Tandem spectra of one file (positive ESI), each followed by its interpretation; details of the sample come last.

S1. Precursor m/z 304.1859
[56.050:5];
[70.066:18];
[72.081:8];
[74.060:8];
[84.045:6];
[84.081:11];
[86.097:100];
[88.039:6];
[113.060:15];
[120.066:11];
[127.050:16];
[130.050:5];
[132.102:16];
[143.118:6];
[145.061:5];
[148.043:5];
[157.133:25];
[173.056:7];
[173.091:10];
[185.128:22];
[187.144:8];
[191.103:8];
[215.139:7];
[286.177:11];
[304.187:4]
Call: Likely formula C13H25N3O5 ([M+H]+, ion C13H26N3O5+). Confidence 0.97. Elutes at 0.8 min.
Fragment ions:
  m/z 56.050 C3H6N+
  m/z 70.066 C4H8N+
  m/z 72.081 C4H10N+
  m/z 74.060 C3H8NO+
  m/z 84.045 C4H6NO+
  m/z 84.081 C5H10N+
  m/z 86.097 C5H12N+
  m/z 88.039 C3H6NO2+
  m/z 113.060 C6H9O2+
  m/z 120.066 C4H10NO3+
  m/z 127.050 C5H7N2O2+
  m/z 130.050 C5H8NO3+
  m/z 132.102 C6H14NO2+
  m/z 143.118 C7H15N2O+
  m/z 145.061 C5H9N2O3+
  m/z 157.133 C8H17N2O+
  m/z 173.056 C6H9N2O4+
  m/z 185.128 C9H17N2O2+
  m/z 187.144 C9H19N2O2+
  m/z 191.103 C7H15N2O4+
  m/z 215.139 C10H19N2O3+ (loss of C3H7NO2)
  m/z 286.177 C13H24N3O4+ (loss of H2O)
  m/z 304.187 C13H26N3O5+ precursor
Chance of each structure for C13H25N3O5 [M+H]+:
  0.23 Ile-Ala-Thr, CCC(C)C(N)C(=O)NC(C)C(=O)NC(C(=O)O)C(C)O
  0.04 Ile-Thr-Ala, CCC(C)C(N)C(=O)NC(C(=O)NC(C)C(=O)O)C(C)O
  0.73 not listed

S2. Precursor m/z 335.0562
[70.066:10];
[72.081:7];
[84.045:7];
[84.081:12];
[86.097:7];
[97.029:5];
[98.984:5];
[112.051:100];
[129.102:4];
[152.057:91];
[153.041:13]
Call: Small ions: 112.051 C4H6N3O+, 97.029 C5H5O2+, 86.097 C5H12N+, 84.081 C5H10N+, 84.045 C4H6NO+, 72.081 C4H10N+, 70.066 C4H8N+. Elutes at 0.8 min.

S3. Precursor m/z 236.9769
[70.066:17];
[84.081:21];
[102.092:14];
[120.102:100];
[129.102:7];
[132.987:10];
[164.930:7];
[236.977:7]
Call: Unassigned. Elutes at 0.3 min.

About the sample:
Sample origin: Golden Syrian hamster
Acquired on: Q Exactive Plus
Study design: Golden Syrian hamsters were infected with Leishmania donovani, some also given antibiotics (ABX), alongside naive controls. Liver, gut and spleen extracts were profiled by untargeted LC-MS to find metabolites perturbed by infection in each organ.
This injection: method: C8 column, positive mode, Q Exactive Plus; health: uninfected; treatment: no antibiotics; material: gut
Title: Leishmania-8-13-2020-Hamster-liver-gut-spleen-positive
